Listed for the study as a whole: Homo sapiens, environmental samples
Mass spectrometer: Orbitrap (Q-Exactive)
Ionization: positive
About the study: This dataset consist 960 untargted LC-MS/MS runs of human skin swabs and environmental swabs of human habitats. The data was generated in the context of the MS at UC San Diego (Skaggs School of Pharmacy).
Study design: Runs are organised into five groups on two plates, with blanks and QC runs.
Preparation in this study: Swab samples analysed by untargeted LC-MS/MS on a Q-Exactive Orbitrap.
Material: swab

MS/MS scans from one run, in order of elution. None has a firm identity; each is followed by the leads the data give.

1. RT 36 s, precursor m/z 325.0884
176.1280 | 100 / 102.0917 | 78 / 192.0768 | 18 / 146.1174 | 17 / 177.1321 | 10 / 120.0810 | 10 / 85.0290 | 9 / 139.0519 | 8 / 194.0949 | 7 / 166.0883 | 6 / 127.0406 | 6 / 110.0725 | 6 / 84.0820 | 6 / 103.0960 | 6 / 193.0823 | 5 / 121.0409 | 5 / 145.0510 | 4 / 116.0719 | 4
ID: Tentative composition C13H18NaO8+. This scan alone may not settle the call. Some main peaks are unassigned, so the spectrum may be mixed.

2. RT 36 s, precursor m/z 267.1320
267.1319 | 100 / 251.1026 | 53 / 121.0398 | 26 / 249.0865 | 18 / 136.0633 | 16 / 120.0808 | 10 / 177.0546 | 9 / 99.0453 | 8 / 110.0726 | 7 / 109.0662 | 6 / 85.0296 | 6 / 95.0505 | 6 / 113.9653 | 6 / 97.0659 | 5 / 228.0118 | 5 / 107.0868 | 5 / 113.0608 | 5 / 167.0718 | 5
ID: Tentative composition C11H20N2NaO4+. The call may need more than this one scan.

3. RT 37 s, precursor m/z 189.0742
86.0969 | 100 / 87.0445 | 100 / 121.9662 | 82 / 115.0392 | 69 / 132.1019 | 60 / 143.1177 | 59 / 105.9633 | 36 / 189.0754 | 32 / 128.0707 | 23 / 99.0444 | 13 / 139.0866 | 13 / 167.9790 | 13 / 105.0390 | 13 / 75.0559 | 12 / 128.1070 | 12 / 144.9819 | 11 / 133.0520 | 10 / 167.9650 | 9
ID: Tentative composition C11H10NO2+. The selected precursor is its M+1 isotope peak.

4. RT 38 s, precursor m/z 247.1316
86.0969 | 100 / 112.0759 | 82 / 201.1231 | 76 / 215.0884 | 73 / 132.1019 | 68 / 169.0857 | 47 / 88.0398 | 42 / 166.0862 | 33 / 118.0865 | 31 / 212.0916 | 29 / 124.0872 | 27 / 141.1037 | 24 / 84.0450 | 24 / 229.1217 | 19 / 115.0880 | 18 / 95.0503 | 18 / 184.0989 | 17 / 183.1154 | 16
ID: Mass differences fit H2O to 229.1217, CH2O2 + H2O to 183.1154, C6H6 to 169.0857. By mass alone: 112.0759 C6H10NO+, 86.0969 C5H12N+, 84.0450 C4H6NO+. Often a marker: 86.0969 (leucine or isoleucine immonium), 84.0450 (glutamate or glutamine fragment); isomers are possible.

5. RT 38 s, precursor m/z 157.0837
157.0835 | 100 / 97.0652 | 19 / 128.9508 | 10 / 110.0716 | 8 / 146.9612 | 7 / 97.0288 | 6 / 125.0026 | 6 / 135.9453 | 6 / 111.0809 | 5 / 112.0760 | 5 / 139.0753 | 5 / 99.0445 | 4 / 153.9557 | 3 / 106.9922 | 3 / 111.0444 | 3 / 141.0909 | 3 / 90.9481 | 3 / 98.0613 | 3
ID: Tentative composition C6H14NaO3+. The call may need more than this one scan.

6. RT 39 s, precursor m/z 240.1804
195.1225 | 100 C8H19O5+ loss of C2H7N / 89.0602 | 73 C4H9O2+ / 133.0859 | 39 / 196.1259 | 11 / 177.1121 | 7 C8H17O4+ loss of C2H9NO / 151.0963 | 6 C6H15O4+ loss of C4H11NO / 90.0634 | 6 / 107.0705 | 5 C4H11O3+ / 134.0891 | 5 / 150.9815 | 3
ID: Likely 3,6,9,12-Tetraoxatetradecan-1-ol, CCOCCOCCOCCOCCO (C10H22O5, [M+NH4]+). Likely class: Organooxygen compounds. Estimated probability 0.73.
Possible structures for C10H22O5 [M+NH4]+ (probability): 3,6,9,12-Tetraoxatetradecan-1-ol, CCOCCOCCOCCOCCO: 0.73 | other: 0.27

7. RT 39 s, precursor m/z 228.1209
228.1205 | 100 C9H19NNaO4+ precursor / 183.1127 | 82 / 84.0449 | 54 C4H6NO+ / 118.0864 | 46 C5H12NO2+ / 169.0857 | 22 C9H13O3+ loss of H6NNaO / 116.0708 | 17 C5H10NO2+ / 151.0752 | 15 C9H11O2+ loss of H8NNaO2 / 86.0968 | 7 C5H12N+ / 167.0704 | 7 / 138.0913 | 7 C8H12NO+ loss of CH7NaO3 / 155.1178 | 7 / 115.0869 | 6 / 128.9509 | 6 / 211.1088 | 5 / 125.0599 | 5 C7H9O2+ / 113.9640 | 4 / 184.1160 | 4 / 201.0431 | 4
ID: Tentative composition C9H19NNaO4+. Another ion of the same compound would help confirm this. Estimated probability 0.67.

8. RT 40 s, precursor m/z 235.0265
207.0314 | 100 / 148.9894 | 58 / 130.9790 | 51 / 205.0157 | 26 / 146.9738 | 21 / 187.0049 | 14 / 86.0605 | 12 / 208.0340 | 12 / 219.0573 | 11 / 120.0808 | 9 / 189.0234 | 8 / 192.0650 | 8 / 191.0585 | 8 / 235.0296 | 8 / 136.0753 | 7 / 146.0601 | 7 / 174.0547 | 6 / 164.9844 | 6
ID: Reads as iron adduct ion (FeC7H15O5+). Estimated probability 0.87.
